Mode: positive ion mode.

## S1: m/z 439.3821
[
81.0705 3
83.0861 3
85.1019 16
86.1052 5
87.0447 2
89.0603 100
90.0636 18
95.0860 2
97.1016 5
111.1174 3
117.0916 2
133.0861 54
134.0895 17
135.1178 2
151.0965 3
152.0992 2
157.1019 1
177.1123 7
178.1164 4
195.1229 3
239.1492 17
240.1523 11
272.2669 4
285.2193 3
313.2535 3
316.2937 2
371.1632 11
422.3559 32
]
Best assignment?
Ion C23H52NO6+, likely [M+NH4]+ of C23H48O6; structure open. The selected precursor is its M+1 isotope peak. Retention time: 12.1 min.

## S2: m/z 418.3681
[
81.0706 12 = C6H9+
93.0704 12 = C7H9+
95.0497 12 = C6H7O+
95.0862 14 = C7H11+
101.0600 9 = C5H9O2+
107.0859 12 = C8H11+
109.0650 12 = C7H9O+
109.1017 12 = C8H13+
111.0444 22 = C6H7O2+
119.0862 11 = C9H11+
124.0760 22 = C7H10NO+
126.1280 100 = C8H16N+
129.0549 26
135.0805 18 = C9H11O+
138.0915 14 = C8H12NO+
147.0654 13
164.1071 37 = C10H14NO+
173.0961 9 = C12H13O+
177.0911 27 = C11H13O2+
183.1018 23
201.1122 44
236.1648 33 = C14H22NO2+
255.1583 11
262.1799 10
383.2258 13
400.2498 33
401.2255 24
418.3679 41 = precursor
]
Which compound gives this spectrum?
Ion formula probably C27H48NO2+. Retention time: 9.7 min.
Ranked candidates for C27H44O2 [M+NH4]+: alfacalcidol, C=C1C(=CC=C2CCCC3(C)C2CCC3C(C)CCCC(C)C)CC(O)CC1O: 0.23 | Calcidiol, C=C1CCC(O)CC1=CC=C1CCCC2(C)C1CCC2C(C)CCCC(C)(C)O: 0.18 | 25-Hydroxytachysterol 3, CC1=C(C=CC2=CCCC3(C)C2CCC3C(C)CCCC(C)(C)O)CC(O)CC1: 0.03 | something else: 0.56

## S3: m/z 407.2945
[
81.0706 19 = C6H9+
83.0861 16 = C6H11+
85.1019 10 = C6H13+
89.0603 73
95.0859 21 = C7H11+
105.0704 16 = C8H9+
107.0861 14 = C8H11+
109.1016 13 = C8H13+
121.1017 9 = C9H13+
123.1170 17 = C9H15+
133.0862 38
133.1016 11
137.1328 9 = C10H17+
143.0858 12 = C11H11+
145.1013 11
155.0858 23 = C12H11+
157.1021 10 = C12H13+
159.1173 9 = C12H15+
169.1022 10 = C13H13+
173.0967 9 = C12H13O+
209.1329 9 = C16H17+
211.1483 21 = C16H19+
237.1269 11
239.1434 78 = C17H19O+
263.1801 10 = C20H23+
265.1587 36 = C19H21O+
389.2844 100 = C28H37O+ loss of H2O
407.2957 60 = precursor
]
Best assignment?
Ion formula probably C28H39O2+. Retention time: 11.3 min.

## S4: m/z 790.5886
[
79.9639 2
83.0861 4
85.1019 19 = C6H13+
87.0446 11 = C4H7O2+
89.0603 100 = C4H9O2+
97.1016 4 = C7H13+
107.0860 4
117.0915 9 = C6H13O2+
131.0704 6 = C6H11O3+
133.0861 56
177.1126 15 = C8H17O4+
221.1372 3
226.9766 3
315.2918 4
427.2293 3
]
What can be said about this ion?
Ion C39H84NO14+, likely [M+NH4]+ of C39H80O14; structure open. Retention time: 11.0 min.
Ranked candidates for C39H80O14 [M+NH4]+: CCCCCCCCCCCCCOCCOCCOCCOCCOCCOCCOCCOCCOCCOCCOCCOCCOCCO: 0.45 | CC(C)CCCCCCCCCCOCCOCCOCCOCCOCCOCCOCCOCCOCCOCCOCCOCCOCCO: 0.05 | something else: 0.50

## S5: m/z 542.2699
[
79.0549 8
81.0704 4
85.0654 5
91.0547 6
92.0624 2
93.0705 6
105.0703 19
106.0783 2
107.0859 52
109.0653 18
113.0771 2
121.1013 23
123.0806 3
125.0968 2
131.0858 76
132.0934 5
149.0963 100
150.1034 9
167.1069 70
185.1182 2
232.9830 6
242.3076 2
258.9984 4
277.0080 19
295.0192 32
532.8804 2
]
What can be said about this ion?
Small ions: 150.1034 C8H12N3+, 149.0963 C10H13O+, 131.0858 C10H11+, 121.1013 C9H13+, 109.0653 C7H9O+, 107.0859 C8H11+, 105.0703 C8H9+, 93.0705 C7H9+, 91.0547 C7H7+, 79.0549 C6H7+. No formula scored well. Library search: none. Retention time: 12.3 min.

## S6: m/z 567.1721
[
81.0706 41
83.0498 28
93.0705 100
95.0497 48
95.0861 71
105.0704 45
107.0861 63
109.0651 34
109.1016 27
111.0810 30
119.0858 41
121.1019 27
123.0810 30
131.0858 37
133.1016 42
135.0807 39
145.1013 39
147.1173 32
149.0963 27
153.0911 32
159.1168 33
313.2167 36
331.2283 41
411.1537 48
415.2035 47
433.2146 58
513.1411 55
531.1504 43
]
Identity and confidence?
Precursor loses 3 H2O to 513.1411. Small ions: 159.1168 C12H15+, 149.0963 C10H13O+, 147.1173 C11H15+, 135.0807 C9H11O+, 131.0858 C10H11+, 123.0810 C8H11O+, 121.1019 C9H13+, 119.0858 C9H11+, 111.0810 C7H11O+, 109.1016 C8H13+, 109.0651 C7H9O+, 107.0861 C8H11+, 105.0704 C8H9+, 95.0861 C7H11+, 95.0497 C6H7O+, 93.0705 C7H9+, 83.0498 C5H7O+, 81.0706 C6H9+. No formula scored well. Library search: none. Retention time: 9.8 min.

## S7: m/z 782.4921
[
81.0703 1
83.0862 3
85.1018 17 = C6H13+
87.0446 11 = C4H7O2+
89.0603 100 = C4H9O2+
97.1018 5 = C7H13+
99.1174 1
111.1172 4
113.1331 1
115.0386 1
117.0914 11 = C6H13O2+
131.0706 2
133.0861 57
161.1173 2
177.1126 12 = C8H17O4+
183.2111 2
221.1384 3
266.0796 1
271.2630 6
283.1747 2
315.2894 6 = C19H39O3+
398.3878 1
449.3623 2
491.4522 1
503.3044 4
520.8477 2
685.5092 12
702.5389 13
]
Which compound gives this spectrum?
[M+NH4]+ of C35H72O15S; a weak lead is CCCCCCCCCCCCCOCCOCCOCCOCCOCCOCCOCCOCCOCCOCCOCCOS(=O)(=O)O or something close to it. Retention time: 12.1 min.
Ranked candidates for C35H72O15S [M+NH4]+: CCCCCCCCCCCCCOCCOCCOCCOCCOCCOCCOCCOCCOCCOCCOCCOS(=O)(=O)O: 0.52 | something else: 0.48

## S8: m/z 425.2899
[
81.0705 43 = C6H9+
83.0499 25 = C5H7O+
93.0704 44 = C7H9+
95.0497 54 = C6H7O+
95.0861 56 = C7H11+
97.0653 22 = C6H9O+
105.0703 40 = C8H9+
107.0860 51 = C8H11+
109.0651 35 = C7H9O+
109.1016 100 = C8H13+
119.0857 40 = C9H11+
121.0650 22 = C8H9O+
121.1014 38 = C9H13+
123.0809 26 = C8H11O+
131.0858 26 = C10H11+
133.1015 42
135.0804 31 = C9H11O+
135.1170 26 = C10H15+
137.0964 25 = C9H13O+
143.0852 25 = C11H11+
145.1014 35
147.1170 27 = C11H15+
155.0705 29 = C8H11O3+
157.1010 26 = C12H13+
159.1167 31 = C12H15+
171.1172 23 = C13H15+
173.0966 29 = C12H13O+
175.1117 24 = C12H15O+
]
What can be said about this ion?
Ion formula probably C24H41O6+. This scan alone may not settle the call. Retention time: 9.7 min.

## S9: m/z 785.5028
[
85.1019 15 = C6H13+
87.0448 9 = C4H7O2+
89.0603 100 = C4H9O2+
97.1019 4 = C7H13+
99.1169 2
117.0915 10 = C6H13O2+
133.0860 54
135.1017 2
167.1346 2
177.1125 16 = C8H17O4+
213.2214 2
221.1380 3
257.2479 8 = C16H33O2+
301.2739 7 = C18H37O3+
519.6944 3
671.4942 23
688.5206 50
714.8567 3
]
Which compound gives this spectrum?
Ion formula probably C34H77N2O15S+. Another ion of the same compound would help confirm this. Retention time: 11.7 min.

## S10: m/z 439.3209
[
81.0705 19 = C6H9+
83.0861 14 = C6H11+
85.1018 17 = C6H13+
89.0603 100
90.0637 22
93.0704 15 = C7H9+
95.0863 25 = C7H11+
105.0704 15 = C8H9+
107.0858 20 = C8H11+
109.0651 10 = C7H9O+
109.1015 30 = C8H13+
119.0858 11 = C9H11+
121.1014 14 = C9H13+
123.1172 11 = C9H15+
131.0858 10 = C10H11+
133.0861 40
133.1013 14
134.0895 16
135.1170 12 = C10H15+
145.1013 18
147.1172 10 = C11H15+
173.0961 10 = C12H13O+
177.1127 10
239.1494 19
353.2480 23 = C24H33O2+ loss of C5H10O
421.3116 17 = C29H41O2+ loss of H2O
422.3558 20
439.3232 41 = precursor
]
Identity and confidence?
Ion formula probably C29H43O3+. Retention time: 11.1 min.

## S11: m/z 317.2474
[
81.0704 6 = C6H9+
85.0651 4 = C5H9O+
93.0705 20 = C7H9+
95.0861 8 = C7H11+
105.0702 4 = C8H9+
107.0858 7 = C8H11+
109.1016 4 = C8H13+
119.0858 4 = C9H11+
121.1015 20 = C9H13+
123.1170 4 = C9H15+
125.0964 33 = C8H13O+
135.0809 5 = C9H11O+
145.1011 4
147.1164 4 = C11H15+
159.1170 9 = C12H15+
171.1167 4 = C13H15+
173.1328 8 = C13H17+
177.1276 12 = C12H17O+
185.1332 4 = C14H17+
187.1482 4 = C14H19+
191.1433 25 = C13H19O+
211.1477 4
215.1429 7 = C15H19O+
217.1586 4 = C15H21O+
229.1588 8 = C16H21O+ loss of C5H12O
267.2099 5
285.2210 31
317.2475 100 = precursor
]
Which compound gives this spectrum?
Ion C21H33O2+, likely [M+H]+ of C21H32O2; structure open. Retention time: 11.4 min.

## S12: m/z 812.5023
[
83.0860 3
85.1019 18 = C6H13+
87.0447 16 = C4H7O2+
89.0603 100 = C4H9O2+
97.1017 9 = C7H13+
117.0914 12 = C6H13O2+
131.0703 5 = C6H11O3+
133.0861 66
175.0966 4 = C8H15O4+
177.1127 21 = C8H17O4+
213.2236 3
221.1391 5 = C10H21O5+
257.2476 8 = C16H33O2+
301.2750 6 = C18H37O3+
365.6784 3
601.9028 3
715.5148 11
732.5465 21
]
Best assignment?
[M+NH4]+ of C36H74O16S; a weak lead is CCCCCCCCCCCCOCCOCCOCCOCCOCCOCCOCCOCCOCCOCCOCCOCCOS(=O)(=O)O or something close to it. Retention time: 11.7 min.
Ranked candidates for C36H74O16S [M+NH4]+: CCCCCCCCCCCCOCCOCCOCCOCCOCCOCCOCCOCCOCCOCCOCCOCCOS(=O)(=O)O: 0.55 | something else: 0.45

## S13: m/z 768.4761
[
83.0864 2
85.1019 13 = C6H13+
87.0447 9 = C4H7O2+
89.0603 100 = C4H9O2+
91.0764 1
97.1018 4 = C7H13+
99.1175 2
111.1173 3
113.1329 1
117.0913 9 = C6H13O2+
131.0710 3
133.0861 50
161.1177 2
169.1957 1
175.0972 2
177.1123 17 = C8H17O4+
213.2217 2
221.1387 2
239.1496 1
257.2473 8
283.1757 3
301.2738 5 = C18H37O3+
495.3849 1
503.3070 2
627.4677 1
671.4946 16 = C34H71O12+ loss of H3NO3S
688.5209 21
]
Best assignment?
Ion C34H74NO15S+, likely [M+NH4]+ of C34H70O15S; structure open. Retention time: 11.7 min.
Ranked candidates for C34H70O15S [M+NH4]+: CCCCCCCCCCCCOCCOCCOCCOCCOCCOCCOCCOCCOCCOCCOCCOS(=O)(=O)O: 0.47 | something else: 0.53

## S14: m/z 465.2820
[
79.0550 6 = C6H7+
81.0707 10 = C6H9+
91.0547 7 = C7H7+
93.0703 11 = C7H9+
95.0495 8 = C6H7O+
95.0862 9 = C7H11+
105.0703 9 = C8H9+
107.0860 12 = C8H11+
109.0655 7 = C7H9O+
109.1016 6 = C8H13+
119.0859 10 = C9H11+
121.1016 9 = C9H13+
123.0810 5 = C8H11O+
133.1016 10
135.0808 6 = C9H11O+
135.1174 5 = C10H15+
145.1010 9
147.1170 8 = C11H15+
157.1012 7 = C12H13+
159.1171 9 = C12H15+
171.1168 5 = C13H15+
173.0961 6 = C12H13O+
185.1336 5 = C14H17+
303.1940 8 = C17H28NaO3+
321.1677 6 = C16H26NaO5+
321.2052 13 = C17H30NaO4+
447.2747 32 = C24H40NaO6+ loss of H2O
465.2842 100 = precursor
]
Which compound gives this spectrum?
Ion C24H42NaO7+, likely [M+Na]+ of C24H42O7; structure open. This scan alone may not settle the call. Retention time: 9.6 min.

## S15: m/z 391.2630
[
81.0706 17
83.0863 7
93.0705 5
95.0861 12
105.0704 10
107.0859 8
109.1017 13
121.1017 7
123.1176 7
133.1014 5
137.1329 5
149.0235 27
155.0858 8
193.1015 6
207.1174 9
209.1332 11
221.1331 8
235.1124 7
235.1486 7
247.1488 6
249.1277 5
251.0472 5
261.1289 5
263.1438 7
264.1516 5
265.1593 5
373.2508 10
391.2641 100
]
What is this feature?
Small ions: 155.0858 C12H11+, 137.1329 C10H17+, 123.1176 C9H15+, 121.1017 C9H13+, 109.1017 C8H13+, 107.0859 C8H11+, 105.0704 C8H9+, 95.0861 C7H11+, 93.0705 C7H9+, 83.0863 C6H11+, 81.0706 C6H9+. Candidate ion formulas, none certain: C19H39N2O4S+, score 0.12. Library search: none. Retention time: 11.1 min.

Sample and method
Source given for the study: environmental samples
MS platform: Q Exactive
Preparation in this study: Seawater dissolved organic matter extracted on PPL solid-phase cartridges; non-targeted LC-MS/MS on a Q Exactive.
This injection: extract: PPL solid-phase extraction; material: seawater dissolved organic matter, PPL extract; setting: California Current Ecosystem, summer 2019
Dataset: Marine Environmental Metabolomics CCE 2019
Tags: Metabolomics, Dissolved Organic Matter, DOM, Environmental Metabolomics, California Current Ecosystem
